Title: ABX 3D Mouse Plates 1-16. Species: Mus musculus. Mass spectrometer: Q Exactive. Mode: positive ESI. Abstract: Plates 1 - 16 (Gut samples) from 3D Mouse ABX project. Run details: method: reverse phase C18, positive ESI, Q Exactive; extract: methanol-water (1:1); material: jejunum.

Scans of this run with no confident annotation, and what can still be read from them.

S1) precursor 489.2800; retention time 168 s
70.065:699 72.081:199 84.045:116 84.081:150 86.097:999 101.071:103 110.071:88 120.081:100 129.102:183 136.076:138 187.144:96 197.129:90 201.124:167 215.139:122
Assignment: Tentative formulas, best first: C23H41N2O9+, score 0.56. Under C23H41N2O9+: fragment formulas: 215.139 C10H19N2O3+, 201.124 C9H17N2O3+, 197.129 C10H17N2O2+, 187.144 C9H19N2O2+, 136.076 C8H10NO+, 120.081 C8H10N+, 101.071 C4H9N2O+, 86.097 C5H12N+, 84.081 C5H10N+, 84.045 C4H6NO+, 72.081 C4H10N+, 70.065 C4H8N+.

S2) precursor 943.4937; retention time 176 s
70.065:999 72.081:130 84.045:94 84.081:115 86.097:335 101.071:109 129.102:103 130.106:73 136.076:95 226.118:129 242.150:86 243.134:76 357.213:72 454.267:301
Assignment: Low-mass fragments fit 136.076 C8H10NO+, 101.071 C4H9N2O+, 86.097 C5H12N+, 84.081 C5H10N+, 84.045 C4H6NO+, 72.081 C4H10N+, 70.065 C4H8N+. Commonly read as 86.097 (leucine or isoleucine immonium), 70.065 (proline immonium), though other structures fit.

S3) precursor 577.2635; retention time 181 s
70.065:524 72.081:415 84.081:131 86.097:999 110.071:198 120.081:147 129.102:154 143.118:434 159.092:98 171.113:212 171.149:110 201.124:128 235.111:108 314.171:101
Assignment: Ion formula probably C29H38N4NaO7+. This ion alone may not settle the call. (p = 0.63).
Fragment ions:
- m/z 314.171 C14H24N3O5+
- m/z 235.111 C17H15O+
- m/z 201.124 C9H17N2O3+
- m/z 171.149 C9H19N2O+
- m/z 171.113 C8H15N2O2+
- m/z 159.092 C10H11N2+
- m/z 143.118 C7H15N2O+
- m/z 120.081 C8H10N+
- m/z 110.071 C5H8N3+
- m/z 86.097 C5H12N+
- m/z 84.081 C5H10N+
- m/z 72.081 C4H10N+
- m/z 70.065 C4H8N+

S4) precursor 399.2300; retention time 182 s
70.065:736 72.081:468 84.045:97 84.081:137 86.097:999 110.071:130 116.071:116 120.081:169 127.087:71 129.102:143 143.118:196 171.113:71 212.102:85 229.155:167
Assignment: Low-mass fragments fit 143.118 C7H15N2O+, 127.087 C6H11N2O+, 120.081 C8H10N+, 116.071 C5H10NO2+, 110.071 C5H8N3+, 86.097 C5H12N+, 84.081 C5H10N+, 84.045 C4H6NO+, 72.081 C4H10N+, 70.065 C4H8N+. Commonly read as 120.081 (phenylalanine immonium), 86.097 (leucine or isoleucine immonium), 70.065 (proline immonium), though other structures fit.

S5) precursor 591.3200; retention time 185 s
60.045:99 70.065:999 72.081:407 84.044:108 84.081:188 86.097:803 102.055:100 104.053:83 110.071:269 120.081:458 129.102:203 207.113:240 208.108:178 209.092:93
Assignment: Low-mass fragments fit 120.081 C8H10N+, 110.071 C5H8N3+, 102.055 C4H8NO2+, 86.097 C5H12N+, 84.081 C5H10N+, 84.044 C4H6NO+, 72.081 C4H10N+, 70.065 C4H8N+, 60.045 C2H6NO+. Commonly read as 120.081 (phenylalanine immonium), 110.071 (histidine immonium), 86.097 (leucine or isoleucine immonium), though other structures fit.

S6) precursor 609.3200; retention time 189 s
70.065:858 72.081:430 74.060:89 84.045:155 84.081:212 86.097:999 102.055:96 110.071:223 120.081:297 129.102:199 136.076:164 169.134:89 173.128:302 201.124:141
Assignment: Tentative formulas, best first: C31H49N2O8S+, score 0.10. Low-mass fragments fit 169.134 C9H17N2O+, 136.076 C8H10NO+, 120.081 C8H10N+, 110.071 C5H8N3+, 102.055 C4H8NO2+, 86.097 C5H12N+, 84.081 C5H10N+, 84.045 C4H6NO+, 74.060 C3H8NO+, 72.081 C4H10N+, 70.065 C4H8N+. Commonly read as 136.076 (tyrosine immonium), 120.081 (phenylalanine immonium), 110.071 (histidine immonium), though other structures fit.

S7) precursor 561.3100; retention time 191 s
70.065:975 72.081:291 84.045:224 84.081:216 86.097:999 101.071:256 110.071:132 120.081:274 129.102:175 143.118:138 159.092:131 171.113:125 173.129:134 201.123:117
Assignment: Tentative formulas, best first: C29H45N4O5S+, score 0.11. Low-mass fragments fit 173.129 C8H17N2O2+, 171.113 C8H15N2O2+, 159.092 C10H11N2+, 143.118 C7H15N2O+, 120.081 C8H10N+, 110.071 C5H8N3+, 101.071 C4H9N2O+, 86.097 C5H12N+, 84.081 C5H10N+, 84.045 C4H6NO+, 72.081 C4H10N+, 70.065 C4H8N+. Commonly read as 120.081 (phenylalanine immonium), 86.097 (leucine or isoleucine immonium), 84.081 (lysine or pipecolate immonium), though other structures fit.

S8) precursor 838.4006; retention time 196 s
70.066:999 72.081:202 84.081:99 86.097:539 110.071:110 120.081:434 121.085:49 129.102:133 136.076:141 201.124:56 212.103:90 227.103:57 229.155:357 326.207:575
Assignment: Likely formula C23H26N2O5 ([2M+NH4]+, ion C46H56N5O10+). This ion alone may not settle the call. (p = 0.77).
Fragment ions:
- m/z 326.207 C16H28N3O4+
- m/z 229.155 C11H21N2O3+
- m/z 227.103 C10H15N2O4+
- m/z 212.103 C9H14N3O3+
- m/z 201.124 C9H17N2O3+
- m/z 136.076 C8H10NO+
- m/z 120.081 C8H10N+
- m/z 110.071 C5H8N3+
- m/z 86.097 C5H12N+
- m/z 84.081 C5H10N+
- m/z 72.081 C4H10N+
- m/z 70.066 C4H8N+
